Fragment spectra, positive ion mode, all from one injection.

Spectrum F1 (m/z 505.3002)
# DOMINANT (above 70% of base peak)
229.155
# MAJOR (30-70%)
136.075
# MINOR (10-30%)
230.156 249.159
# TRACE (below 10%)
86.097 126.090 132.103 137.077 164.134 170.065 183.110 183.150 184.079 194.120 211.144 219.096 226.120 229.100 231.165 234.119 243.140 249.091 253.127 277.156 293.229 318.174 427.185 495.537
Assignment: [M+H]+ of C26H40N4O6; a weak lead is CCC(C)C(NC(=O)C1CCCN1C(=O)C(NC(=O)C(N)Cc1ccc(O)cc1)C(C)CC)C(=O)O or something close to it. Estimated probability 0.53. Retention 208 s.
Chance of each structure for C26H40N4O6 [M+H]+: 38% CCC(C)C(NC(=O)C1CCCN1C(=O)C(NC(=O)C(N)Cc1ccc(O)cc1)C(C)CC)C(=O)O; 3% CCC(C)C(NC(=O)C1CCCN1C(=O)C(CC(C)C)NC(=O)C(N)Cc1ccc(O)cc1)C(=O)O (in silico); 3% CCC(C)C(NC(=O)C(N)Cc1ccc(O)cc1)C(=O)N1CCCC1C(=O)NC(CC(C)C)C(=O)O (in silico); 56% other
Fragment ions: m/z 249.159 C14H21N2O2+; m/z 229.155 C11H21N2O3+; m/z 183.150 C10H19N2O+; m/z 136.075 C8H10NO+; m/z 86.097 C5H12N+

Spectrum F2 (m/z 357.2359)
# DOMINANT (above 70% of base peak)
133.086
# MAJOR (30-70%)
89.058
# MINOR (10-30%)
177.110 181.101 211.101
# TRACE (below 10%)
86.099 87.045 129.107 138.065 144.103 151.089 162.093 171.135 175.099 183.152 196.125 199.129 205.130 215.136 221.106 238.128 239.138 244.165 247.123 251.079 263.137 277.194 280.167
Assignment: Small ions: 89.058 C4H9O2+, 87.045 C4H7O2+. Formula: undetermined. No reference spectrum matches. Retention 207 s.

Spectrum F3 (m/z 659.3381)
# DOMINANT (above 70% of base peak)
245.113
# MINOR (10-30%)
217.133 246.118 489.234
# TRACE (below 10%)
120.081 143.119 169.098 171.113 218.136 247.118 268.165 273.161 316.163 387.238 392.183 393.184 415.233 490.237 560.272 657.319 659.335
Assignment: [M+H]+ of C32H46N6O9; probably CC(NC(=O)C(N)C(C)C)C(=O)N1CCCC1C(=O)NC(Cc1ccccc1)C(=O)N1CCCC1C(=O)NC(CCC(=O)O)C(=O)O or a near isomer. Class: Carboxylic acids and derivatives. Estimated probability 0.80. Retention 192 s.
Chance of each structure for C32H46N6O9 [M+H]+: 80% CC(NC(=O)C(N)C(C)C)C(=O)N1CCCC1C(=O)NC(Cc1ccccc1)C(=O)N1CCCC1C(=O)NC(CCC(=O)O)C(=O)O; 20% other
Fragment ions: m/z 659.335 C32H47N6O9+ (precursor); m/z 268.165 C13H22N3O3+; m/z 217.133 C13H17N2O+

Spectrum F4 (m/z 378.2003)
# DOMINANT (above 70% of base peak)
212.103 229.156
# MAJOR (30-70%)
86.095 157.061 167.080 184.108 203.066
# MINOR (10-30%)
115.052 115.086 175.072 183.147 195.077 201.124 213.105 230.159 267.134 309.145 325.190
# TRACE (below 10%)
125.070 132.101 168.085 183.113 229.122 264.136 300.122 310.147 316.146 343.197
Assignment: Likely magnesium adduct ion: MgC18H30N2O5+. Estimated probability 0.60. Retention 199 s.

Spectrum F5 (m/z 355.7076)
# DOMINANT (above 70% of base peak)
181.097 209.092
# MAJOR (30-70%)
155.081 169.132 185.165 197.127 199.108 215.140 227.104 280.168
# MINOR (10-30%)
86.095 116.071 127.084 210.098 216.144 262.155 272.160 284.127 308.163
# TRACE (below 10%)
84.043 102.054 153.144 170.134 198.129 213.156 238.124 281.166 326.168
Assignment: Small ions: 116.071 C5H10NO2+, 102.054 C4H8NO2+, 86.095 C5H12N+. Formula: undetermined. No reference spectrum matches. Retention 203 s.

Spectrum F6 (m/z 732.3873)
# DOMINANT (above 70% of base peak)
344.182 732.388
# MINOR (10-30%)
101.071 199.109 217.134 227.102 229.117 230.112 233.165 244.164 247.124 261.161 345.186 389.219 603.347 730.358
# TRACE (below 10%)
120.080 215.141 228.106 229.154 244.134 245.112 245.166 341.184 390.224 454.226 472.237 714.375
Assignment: [M+Na]+ of C33H55N7O10; a weak lead is CC(C)CC(NC(=O)C(NC(=O)C1CCCN1C(=O)C(N)CCC(=O)O)C(C)C)C(=O)NCC(=O)N1CCCC1C(=O)NC(C(=O)O)C(C)C or something close to it. Class: Polypeptides. Another ion of the same compound would help confirm this. Estimated probability 0.57. Retention 203 s.
Fragment ions: m/z 732.388 C33H55N7NaO10+ (precursor); m/z 714.375 C33H53N7NaO9+ loss of H2O; m/z 603.347 C28H48N6NaO7+ loss of C5H7NO3; m/z 217.134 C13H17N2O+; m/z 101.071 C4H9N2O+

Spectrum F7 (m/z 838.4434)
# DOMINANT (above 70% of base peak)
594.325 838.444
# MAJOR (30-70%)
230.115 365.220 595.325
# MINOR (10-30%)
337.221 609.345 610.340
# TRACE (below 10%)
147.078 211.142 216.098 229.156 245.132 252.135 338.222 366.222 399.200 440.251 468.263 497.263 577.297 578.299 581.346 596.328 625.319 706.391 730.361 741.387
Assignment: [M+H]+ of C41H59N9O10; a weak lead is CCC(C)C(NC(=O)C1CCCN1C(=O)CNC(=O)C1CCCN1C(=O)C(Cc1ccccc1)NC(=O)C1CCCN1)C(=O)N1CCCC1C(=O)NC(CC(N)=O)C(=O)O or something close to it. Class: Peptidomimetics. Estimated probability 0.51. Retention 206 s.
Chance of each structure for C41H59N9O10 [M+H]+: 51% CCC(C)C(NC(=O)C1CCCN1C(=O)CNC(=O)C1CCCN1C(=O)C(Cc1ccccc1)NC(=O)C1CCCN1)C(=O)N1CCCC1C(=O)NC(CC(N)=O)C(=O)O; 5% CC(C)CC(NC(=O)C1CCCN1C(=O)CNC(=O)C1CCCN1C(=O)C(Cc1ccccc1)NC(=O)C1CCCN1)C(=O)N1CCCC1C(=O)NC(CC(N)=O)C(=O)O (in silico); 44% other

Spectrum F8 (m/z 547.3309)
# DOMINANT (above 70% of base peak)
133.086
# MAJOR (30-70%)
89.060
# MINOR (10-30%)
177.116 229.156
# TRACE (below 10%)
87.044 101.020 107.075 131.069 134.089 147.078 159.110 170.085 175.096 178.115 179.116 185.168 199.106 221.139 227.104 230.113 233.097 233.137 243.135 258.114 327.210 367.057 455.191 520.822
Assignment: Likely dodecaethylene glycol, OCCOCCOCCOCCOCCOCCOCCOCCOCCOCCOCCOCCO (C24H50O13, [M+H]+). Class: Organooxygen compounds. Estimated probability 0.83. Retention 194 s.
Chance of each structure for C24H50O13 [M+H]+: 83% dodecaethylene glycol, OCCOCCOCCOCCOCCOCCOCCOCCOCCOCCOCCOCCO; 3% OCCOCCOCCOCCOCCOCCCCOCCOCCOCCOCCOCCOO; 14% other
Fragment ions: m/z 229.156 C16H21O+; m/z 227.104 C15H15O2+; m/z 221.139 C10H21O5+; m/z 175.096 C8H15O4+; m/z 133.086 C6H13O3+; m/z 131.069 C6H11O3+; m/z 89.060 C4H9O2+; m/z 87.044 C4H7O2+

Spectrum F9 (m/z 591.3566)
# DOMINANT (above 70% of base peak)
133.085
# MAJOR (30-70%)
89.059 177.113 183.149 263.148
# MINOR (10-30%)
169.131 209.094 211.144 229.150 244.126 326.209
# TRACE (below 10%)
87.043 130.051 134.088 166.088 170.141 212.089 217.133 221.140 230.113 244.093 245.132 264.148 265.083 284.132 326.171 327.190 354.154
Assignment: Likely HO-PEG13-OH, OCCOCCOCCOCCOCCOCCOCCOCCOCCOCCOCCOCCOCCO (C26H54O14, [M+H]+). Class: Organooxygen compounds. Estimated probability 0.83. Retention 198 s.
Chance of each structure for C26H54O14 [M+H]+: 83% HO-PEG13-OH, OCCOCCOCCOCCOCCOCCOCCOCCOCCOCCOCCOCCOCCO; 17% other
Fragment ions: m/z 265.083 C17H13O3+; m/z 263.148 C12H23O6+; m/z 221.140 C10H21O5+; m/z 209.094 C15H13O+; m/z 177.113 C8H17O4+; m/z 133.085 C6H13O3+; m/z 89.059 C4H9O2+; m/z 87.043 C4H7O2+

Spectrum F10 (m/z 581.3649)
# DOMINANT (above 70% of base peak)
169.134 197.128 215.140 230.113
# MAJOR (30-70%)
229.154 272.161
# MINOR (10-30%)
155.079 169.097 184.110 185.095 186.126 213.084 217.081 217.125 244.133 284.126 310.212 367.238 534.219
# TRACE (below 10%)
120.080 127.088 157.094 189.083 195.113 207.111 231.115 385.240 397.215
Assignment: [M+H]+ of C28H48N6O7; a weak lead is CC(C)CC(NC(=O)C(NC(=O)C1CCCN1)C(C)C)C(=O)NCC(=O)N1CCCC1C(=O)NC(C(=O)O)C(C)C or something close to it. Estimated probability 0.51. Retention 201 s.
Chance of each structure for C28H48N6O7 [M+H]+: 41% CC(C)CC(NC(=O)C(NC(=O)C1CCCN1)C(C)C)C(=O)NCC(=O)N1CCCC1C(=O)NC(C(=O)O)C(C)C; 59% other
Fragment ions: m/z 397.215 C17H29N6O5+ loss of C11H20O2; m/z 367.238 C18H31N4O4+; m/z 310.212 C16H28N3O3+; m/z 272.161 C12H22N3O4+; m/z 244.133 C15H18NO2+; m/z 230.113 C9H16N3O4+; m/z 229.154 C11H21N2O3+; m/z 213.084 C4H13N4O6+; m/z 197.128 C10H17N2O2+; m/z 195.113 C10H15N2O2+; m/z 186.126 C13H16N+; m/z 185.095 C13H13O+; m/z 169.134 C9H17N2O+; m/z 169.097 C8H13N2O2+; m/z 127.088 C6H11N2O+; m/z 120.080 C8H10N+

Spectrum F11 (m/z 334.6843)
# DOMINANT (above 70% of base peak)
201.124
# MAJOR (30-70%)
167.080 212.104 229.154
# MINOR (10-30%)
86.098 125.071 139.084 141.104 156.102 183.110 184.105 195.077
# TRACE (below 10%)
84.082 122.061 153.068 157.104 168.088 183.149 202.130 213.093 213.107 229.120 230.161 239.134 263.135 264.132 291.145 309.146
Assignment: Small ions: 86.098 C5H12N+. Formula: undetermined. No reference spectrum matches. Retention 200 s.

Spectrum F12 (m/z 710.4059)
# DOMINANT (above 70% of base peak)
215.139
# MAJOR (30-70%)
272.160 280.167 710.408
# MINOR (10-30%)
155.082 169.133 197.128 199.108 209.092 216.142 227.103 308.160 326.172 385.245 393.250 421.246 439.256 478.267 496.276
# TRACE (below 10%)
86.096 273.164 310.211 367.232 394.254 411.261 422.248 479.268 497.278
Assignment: [M+H]+ of C33H55N7O10; a weak lead is CC(C)CC(NC(=O)C(NC(=O)C1CCCN1C(=O)C(N)CCC(=O)O)C(C)C)C(=O)NCC(=O)N1CCCC1C(=O)NC(C(=O)O)C(C)C or something close to it. Class: Polypeptides. Estimated probability 0.66. Retention 203 s.
Chance of each structure for C33H55N7O10 [M+H]+: 66% CC(C)CC(NC(=O)C(NC(=O)C1CCCN1C(=O)C(N)CCC(=O)O)C(C)C)C(=O)NCC(=O)N1CCCC1C(=O)NC(C(=O)O)C(C)C; 34% other
Fragment ions: m/z 710.408 C33H56N7O10+ (precursor); m/z 215.139 C10H19N2O3+; m/z 209.092 C10H13N2O3+; m/z 199.108 C9H15N2O3+; m/z 197.128 C10H17N2O2+; m/z 169.133 C9H17N2O+; m/z 155.082 C7H11N2O2+; m/z 86.096 C5H12N+

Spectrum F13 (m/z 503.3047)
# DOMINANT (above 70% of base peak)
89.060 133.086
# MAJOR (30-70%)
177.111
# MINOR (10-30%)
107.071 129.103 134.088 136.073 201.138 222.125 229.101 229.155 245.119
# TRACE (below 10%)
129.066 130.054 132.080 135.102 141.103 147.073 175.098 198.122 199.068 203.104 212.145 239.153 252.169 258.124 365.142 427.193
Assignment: Small ions: 89.060 C4H9O2+. Formula: undetermined. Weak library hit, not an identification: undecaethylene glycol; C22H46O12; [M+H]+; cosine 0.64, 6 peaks. Retention 189 s.

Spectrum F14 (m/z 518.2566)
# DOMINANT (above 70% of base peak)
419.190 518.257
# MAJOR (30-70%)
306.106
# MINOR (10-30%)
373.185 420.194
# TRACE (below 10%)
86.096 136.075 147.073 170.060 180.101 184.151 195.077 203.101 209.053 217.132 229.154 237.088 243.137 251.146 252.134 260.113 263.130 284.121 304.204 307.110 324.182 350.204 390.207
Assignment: Likely formula C23H37N5O7 ([M+Na]+, ion C23H37N5NaO7+). This scan alone may not settle the call. Estimated probability 0.78. Retention 195 s.
Chance of each structure for C23H37N5O7 [M+Na]+: 5% CC(C)CC(NC(=O)C1CCCN1C(=O)CNC(=O)C1CCC(=O)N1)C(=O)NC(C(=O)O)C(C)C (in silico); 5% CCC(C)C(NC(=O)C1CCCN1C(=O)CNC(=O)C1CCC(=O)N1)C(=O)NC(C(=O)O)C(C)C (in silico); 90% other
Fragment ions: m/z 518.257 C23H37N5NaO7+ (precursor); m/z 170.060 C11H8NO+; m/z 86.096 C5H12N+

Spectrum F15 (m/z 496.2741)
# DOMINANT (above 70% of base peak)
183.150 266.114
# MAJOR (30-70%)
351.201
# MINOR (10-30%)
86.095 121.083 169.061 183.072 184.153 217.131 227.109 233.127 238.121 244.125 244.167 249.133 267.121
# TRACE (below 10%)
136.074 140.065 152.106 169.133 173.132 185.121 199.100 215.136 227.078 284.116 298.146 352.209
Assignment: Likely formula C23H37N5O7 ([M+H]+, ion C23H38N5O7+). Class: Polypeptides. This scan alone may not settle the call. Estimated probability 0.91. Retention 197 s.
Chance of each structure for C23H37N5O7 [M+H]+: 13% CCC(C)C(NC(=O)C1CCCN1C(=O)CNC(=O)C1CCC(=O)N1)C(=O)NC(C(=O)O)C(C)C (in silico); 3% CC(C)CC(NC(=O)C1CCCN1C(=O)CNC(=O)C1CCC(=O)N1)C(=O)NC(C(=O)O)C(C)C (in silico); 84% other
Fragment ions: m/z 351.201 C17H27N4O4+ loss of C6H11NO3; m/z 284.116 C13H18NO6+; m/z 244.125 C5H18N5O6+; m/z 227.109 C15H15O2+; m/z 227.078 C8H11N4O4+; m/z 183.150 C10H19N2O+; m/z 173.132 C13H17+; m/z 169.133 C9H17N2O+; m/z 169.061 C7H9N2O3+; m/z 152.106 C9H14NO+; m/z 86.095 C5H12N+

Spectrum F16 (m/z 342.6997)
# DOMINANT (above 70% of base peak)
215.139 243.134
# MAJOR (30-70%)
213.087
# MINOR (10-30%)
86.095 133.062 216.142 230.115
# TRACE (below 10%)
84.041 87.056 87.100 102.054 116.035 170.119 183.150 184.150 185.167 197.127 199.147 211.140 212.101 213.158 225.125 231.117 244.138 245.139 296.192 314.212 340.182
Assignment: Small ions: 102.054 C4H8NO2+, 86.095 C5H12N+. Formula: undetermined. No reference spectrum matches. Retention 193 s.

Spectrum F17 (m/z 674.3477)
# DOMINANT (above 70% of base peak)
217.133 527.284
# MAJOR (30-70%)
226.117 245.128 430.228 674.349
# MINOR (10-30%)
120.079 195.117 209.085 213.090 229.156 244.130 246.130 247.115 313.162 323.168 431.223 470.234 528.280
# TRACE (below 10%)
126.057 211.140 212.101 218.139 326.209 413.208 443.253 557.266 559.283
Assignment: [M+H]+ of C32H47N7O9; probably CC(C)C(NC(=O)C(CO)NC(=O)C(CCC(N)=O)NC(=O)C1CCCN1C(=O)C1CCCN1C(=O)C(N)Cc1ccccc1)C(=O)O or a near isomer. Class: Polypeptides. Estimated probability 0.70. Retention 200 s.
Chance of each structure for C32H47N7O9 [M+H]+: 70% CC(C)C(NC(=O)C(CO)NC(=O)C(CCC(N)=O)NC(=O)C1CCCN1C(=O)C1CCCN1C(=O)C(N)Cc1ccccc1)C(=O)O; 30% other
Fragment ions: m/z 674.349 C32H48N7O9+ (precursor); m/z 559.283 C27H39N6O7+ loss of C5H9NO2; m/z 413.208 C23H29N2O5+; m/z 245.128 C14H17N2O2+; m/z 217.133 C13H17N2O+; m/z 211.140 C6H19N4O4+; m/z 195.117 C15H15+; m/z 126.057 C6H8NO2+; m/z 120.079 C8H10N+

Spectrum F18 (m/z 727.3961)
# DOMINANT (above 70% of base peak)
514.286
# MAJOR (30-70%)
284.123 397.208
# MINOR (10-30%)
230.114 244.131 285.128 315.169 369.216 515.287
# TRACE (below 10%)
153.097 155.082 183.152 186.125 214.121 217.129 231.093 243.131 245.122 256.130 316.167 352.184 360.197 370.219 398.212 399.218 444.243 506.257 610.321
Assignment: Tentative composition C32H55N8O11+. Estimated probability 0.88. Retention 192 s.
Fragment ions: m/z 217.129 C8H17N4O3+; m/z 186.125 C8H16N3O2+; m/z 155.082 C7H11N2O2+

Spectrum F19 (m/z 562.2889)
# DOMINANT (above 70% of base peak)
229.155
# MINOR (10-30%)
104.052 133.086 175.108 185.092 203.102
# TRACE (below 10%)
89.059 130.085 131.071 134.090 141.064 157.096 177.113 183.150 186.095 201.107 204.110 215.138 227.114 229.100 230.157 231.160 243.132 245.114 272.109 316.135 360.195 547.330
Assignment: Likely formula C24H43N5O8S ([M+H]+, ion C24H44N5O8S+). Estimated probability 0.89. Retention 192 s.
Fragment ions: m/z 316.135 C13H22N3O4S+; m/z 229.155 C11H21N2O3+; m/z 203.102 C8H15N2O4+; m/z 185.092 C8H13N2O3+; m/z 175.108 C7H15N2O3+; m/z 133.086 C6H13O3+; m/z 130.085 C6H12NO2+; m/z 104.052 C4H10NS+; m/z 89.059 C4H9O2+

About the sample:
MS platform: maXis
Setting: bioreactor
Time: 12 h
Study: Bile Acid Bioreactor Samples
Keywords: Bile Acids
